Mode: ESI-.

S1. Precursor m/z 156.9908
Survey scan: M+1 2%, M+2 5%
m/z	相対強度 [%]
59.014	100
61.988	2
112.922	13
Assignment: Neutral losses: H3PO4 to 59.014. Low-mass fragments fit 59.014 C2H3O2-. Elutes at 353 s. Energy setting: 77.

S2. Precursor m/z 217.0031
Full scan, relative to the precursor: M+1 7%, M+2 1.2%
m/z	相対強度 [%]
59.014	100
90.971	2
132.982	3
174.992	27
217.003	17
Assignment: Neutral losses: C2H2O to 174.992. Low-mass fragments fit 59.014 C2H3O2-. Candidate ion formulas, none certain: C4H11O6P2-, score 0.08. Elutes at 353 s. Energy setting: 77.

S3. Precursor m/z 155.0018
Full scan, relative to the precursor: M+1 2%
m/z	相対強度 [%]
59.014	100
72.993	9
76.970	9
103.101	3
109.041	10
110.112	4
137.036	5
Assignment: Best ion formula, uncertain: C3H7O5S-. A better scan would help confirm this. Estimated probability 0.70. Elutes at 354 s. Energy setting: 77.
Assigned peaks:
- m/z 59.014 C2H3O2- loss of CH4O3S
- m/z 72.993 C2HO3- loss of CH6O2S
- m/z 76.970 CHO2S- loss of C2H6O3

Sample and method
Sample origin: Mus musculus
MS platform: Thermo orbitrap exploris 240
Run details: material: differentiated brown adipocytes; time: 6 h; genotype: control (empty vector); treatment: 13C-labelled BCAA (Leu, Ile, Val) tracer; chromatography: HILIC; ACQUITY UPLC BEH Amide (100 × 2.1mm, 1.7um); Cell
Data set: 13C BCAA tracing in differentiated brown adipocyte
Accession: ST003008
